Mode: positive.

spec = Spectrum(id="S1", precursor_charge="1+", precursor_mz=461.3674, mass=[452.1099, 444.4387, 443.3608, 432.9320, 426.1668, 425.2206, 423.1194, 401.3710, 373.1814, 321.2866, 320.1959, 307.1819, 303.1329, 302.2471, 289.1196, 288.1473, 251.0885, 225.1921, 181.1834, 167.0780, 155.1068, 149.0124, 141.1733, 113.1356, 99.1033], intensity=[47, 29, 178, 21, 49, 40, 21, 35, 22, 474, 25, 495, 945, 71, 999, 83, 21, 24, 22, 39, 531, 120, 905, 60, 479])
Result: Precursor loses H2O to 443.3608. Fragments with one fitting formula: 113.1356 C8H17+. Retention time: 81.8 min.

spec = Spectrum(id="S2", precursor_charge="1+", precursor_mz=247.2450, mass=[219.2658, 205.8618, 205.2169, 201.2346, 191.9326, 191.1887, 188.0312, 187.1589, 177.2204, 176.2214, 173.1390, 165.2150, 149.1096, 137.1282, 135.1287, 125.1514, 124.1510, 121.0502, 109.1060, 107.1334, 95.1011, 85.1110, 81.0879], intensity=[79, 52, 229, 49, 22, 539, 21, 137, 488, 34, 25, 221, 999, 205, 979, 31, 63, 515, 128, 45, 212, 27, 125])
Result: The ion is C18H31+. This scan alone may not settle the call. Much of the strong signal is not assigned to this ion. Retention time: 82.0 min.

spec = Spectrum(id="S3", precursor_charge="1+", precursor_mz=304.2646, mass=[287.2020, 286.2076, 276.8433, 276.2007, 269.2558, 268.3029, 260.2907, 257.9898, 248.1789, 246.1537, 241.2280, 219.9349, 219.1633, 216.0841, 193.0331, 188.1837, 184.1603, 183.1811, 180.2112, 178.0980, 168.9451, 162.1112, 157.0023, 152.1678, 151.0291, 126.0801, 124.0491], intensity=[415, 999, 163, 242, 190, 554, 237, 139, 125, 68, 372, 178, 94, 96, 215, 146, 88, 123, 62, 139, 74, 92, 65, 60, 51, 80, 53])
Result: The ion is C18H35NNaO+. Another ion of the same compound would help confirm this. Much of the strong signal is not assigned to this ion. Retention time: 82.1 min.

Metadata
Organism: Mus musculus
MS platform: LTQ Orbitrap Velos
Preparation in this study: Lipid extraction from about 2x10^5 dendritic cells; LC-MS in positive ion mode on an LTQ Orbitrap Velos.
Sample metadata: method: lipidomics, positive mode, LTQ Orbitrap Velos; material: dendritic cells; treatment: West Nile virus wild type (WNV-NY); time: 4 h
Study: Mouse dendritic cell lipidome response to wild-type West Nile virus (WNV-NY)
